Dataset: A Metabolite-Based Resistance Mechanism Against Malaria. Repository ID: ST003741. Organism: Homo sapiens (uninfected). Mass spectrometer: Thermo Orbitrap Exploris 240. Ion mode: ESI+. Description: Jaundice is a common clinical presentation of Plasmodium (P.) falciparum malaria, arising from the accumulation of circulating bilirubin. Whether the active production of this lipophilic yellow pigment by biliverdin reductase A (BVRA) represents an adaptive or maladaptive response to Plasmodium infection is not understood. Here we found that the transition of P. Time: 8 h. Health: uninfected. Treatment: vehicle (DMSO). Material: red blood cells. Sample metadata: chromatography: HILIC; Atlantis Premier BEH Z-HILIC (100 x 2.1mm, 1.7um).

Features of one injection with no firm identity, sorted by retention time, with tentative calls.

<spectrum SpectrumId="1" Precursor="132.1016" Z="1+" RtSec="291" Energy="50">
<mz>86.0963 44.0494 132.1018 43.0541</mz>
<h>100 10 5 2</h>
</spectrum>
[M+H]+ of C6H13NO2; probably Leucine, CC(C)CC(N)C(=O)O or a near isomer. Likely class: Carboxylic acids and derivatives.
Peak assignments: 44.0494 C2H6N+ (loss of C4H8O2); 86.0963 C5H12N+ (loss of CH2O2); 132.1018 C6H14NO2+ (precursor)
Structure candidates for C6H13NO2 [M+H]+, most likely first: 0.41 Leucine, CC(C)CC(N)C(=O)O; 0.59 something else

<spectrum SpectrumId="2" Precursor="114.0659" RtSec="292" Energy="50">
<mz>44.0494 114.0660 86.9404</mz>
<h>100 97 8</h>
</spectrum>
[M+H]+ of C4H7N3O; best candidate, uncertain: Creatinine, CN1CC(=O)NC1=N. A better scan would help confirm this.
Peak assignments: 44.0494 C2H6N+ (loss of C2H2N2O); 114.0660 C4H8N3O+ (precursor)
Structure candidates for C4H7N3O [M+H]+, most likely first: 0.66 Creatinine, CN1CC(=O)NC1=N; 0.34 something else

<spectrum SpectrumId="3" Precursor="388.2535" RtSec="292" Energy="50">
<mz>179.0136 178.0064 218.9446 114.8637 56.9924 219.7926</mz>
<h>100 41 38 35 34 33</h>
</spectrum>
Ion formula probably C16H38NO9+. A better scan would help confirm this.

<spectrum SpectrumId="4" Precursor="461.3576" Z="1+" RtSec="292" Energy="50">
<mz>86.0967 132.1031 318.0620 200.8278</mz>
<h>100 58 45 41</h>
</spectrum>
Ion formula probably C24H49N2O6+.

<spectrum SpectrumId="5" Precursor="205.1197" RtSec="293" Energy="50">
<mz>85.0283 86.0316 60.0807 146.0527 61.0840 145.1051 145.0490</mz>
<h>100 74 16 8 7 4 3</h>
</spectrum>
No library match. No formula scored well. The spectrum may be mixed.

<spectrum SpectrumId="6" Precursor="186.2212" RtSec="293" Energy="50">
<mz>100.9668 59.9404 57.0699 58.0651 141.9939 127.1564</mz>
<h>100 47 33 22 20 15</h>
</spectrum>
Ion formula probably C12H28N+. Some main peaks are unassigned, so the spectrum may be mixed. The spectrum may be mixed.

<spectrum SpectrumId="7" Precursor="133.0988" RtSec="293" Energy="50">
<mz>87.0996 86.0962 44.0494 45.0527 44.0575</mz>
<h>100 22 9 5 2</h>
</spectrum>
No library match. No formula scored well. The spectrum may be mixed.

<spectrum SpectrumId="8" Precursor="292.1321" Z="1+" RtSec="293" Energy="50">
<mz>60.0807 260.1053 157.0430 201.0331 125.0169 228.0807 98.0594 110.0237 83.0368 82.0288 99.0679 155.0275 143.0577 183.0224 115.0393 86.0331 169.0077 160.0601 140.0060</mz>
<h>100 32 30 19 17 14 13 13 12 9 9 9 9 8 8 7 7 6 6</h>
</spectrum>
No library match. No formula scored well. Mass differences fit CH4O to 260.1053.

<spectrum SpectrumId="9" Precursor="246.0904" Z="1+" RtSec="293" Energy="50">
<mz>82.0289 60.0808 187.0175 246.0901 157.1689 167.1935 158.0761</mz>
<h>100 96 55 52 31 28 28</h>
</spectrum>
Ion formula probably C9H16N3O3S+.
Peak assignments: 60.0808 C3H10N+ (loss of C6H6N2O3S); 82.0289 C4H4NO+ (loss of C5H12N2O2S); 187.0175 C6H7N2O3S+ (loss of C3H9N); 246.0901 C9H16N3O3S+ (precursor)

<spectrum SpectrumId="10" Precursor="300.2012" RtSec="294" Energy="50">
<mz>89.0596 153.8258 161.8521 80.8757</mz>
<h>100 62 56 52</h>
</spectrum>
Ion formula probably C12H30NO7+. Another ion of the same compound would help confirm this. Some main peaks are unassigned, so the spectrum may be mixed.

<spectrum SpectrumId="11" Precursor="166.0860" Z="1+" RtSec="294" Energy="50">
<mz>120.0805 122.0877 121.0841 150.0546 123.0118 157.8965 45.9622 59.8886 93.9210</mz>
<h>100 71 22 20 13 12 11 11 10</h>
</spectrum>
[M+H]+ of C9H11NO2, probably Phenylalanine, NC(Cc1ccccc1)C(=O)O. Some main peaks are unassigned, so the spectrum may be mixed.

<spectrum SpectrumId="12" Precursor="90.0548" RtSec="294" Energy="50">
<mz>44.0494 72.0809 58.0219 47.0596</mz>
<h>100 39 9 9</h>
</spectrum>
Likely formula C3H7NO2 ([M+H]+, ion C3H8NO2+). A better scan would help confirm this.
Peak assignments: 44.0494 C2H6N+ (loss of CH2O2)
Structure candidates for C3H7NO2 [M+H]+, most likely first: 0.30 Alanine, CC(N)C(=O)O; 0.03 beta-Alanine, NCCC(=O)O; 0.03 Sarcosine, CNCC(=O)O; 0.64 something else

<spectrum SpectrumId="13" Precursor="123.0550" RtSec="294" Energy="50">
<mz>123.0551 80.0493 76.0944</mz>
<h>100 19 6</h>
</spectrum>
Likely formula C6H6N2O ([M+H]+, ion C6H7N2O+). A better scan would help confirm this.
Peak assignments: 80.0493 C5H6N+ (loss of HNCO); 123.0551 C6H7N2O+ (precursor)
Structure candidates for C6H6N2O [M+H]+, most likely first: 0.39 Nicotinamide, NC(=O)c1cccnc1; 0.08 Isonicotinamide, NC(=O)c1ccncc1; 0.04 4H-pyrrolo[1,2-e][1,2,5]oxadiazine, C1=NOc2cccn2C1; 0.49 something else

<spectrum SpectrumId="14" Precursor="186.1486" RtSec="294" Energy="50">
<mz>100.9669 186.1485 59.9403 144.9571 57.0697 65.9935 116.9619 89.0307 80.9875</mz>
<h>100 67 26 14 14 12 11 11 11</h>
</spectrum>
Ion formula probably C10H20NO2+. Some main peaks are unassigned, so the spectrum may be mixed. The spectrum may be mixed.

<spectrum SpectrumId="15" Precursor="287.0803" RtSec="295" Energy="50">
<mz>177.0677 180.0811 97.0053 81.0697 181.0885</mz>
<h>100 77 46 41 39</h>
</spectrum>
Likely formula C9H20O6P2 ([M+H]+, ion C9H21O6P2+).
Peak assignments: 81.0697 C6H9+; 97.0053 CH6O3P+ (loss of C8H15O3P); 177.0677 C7H14O3P+ (loss of C2H7O3P)
Structure candidates for C9H20O6P2 [M+H]+, most likely first: 0.38 CCC1(COP(C)(=O)OC)COP(C)(=O)OC1; 0.62 something else

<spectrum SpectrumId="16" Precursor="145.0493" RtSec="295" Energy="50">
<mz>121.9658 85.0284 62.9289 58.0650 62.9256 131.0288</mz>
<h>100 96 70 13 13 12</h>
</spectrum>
Composition C6H9O4+; not identified further. Some main peaks are unassigned, so the spectrum may be mixed. The spectrum may be mixed.
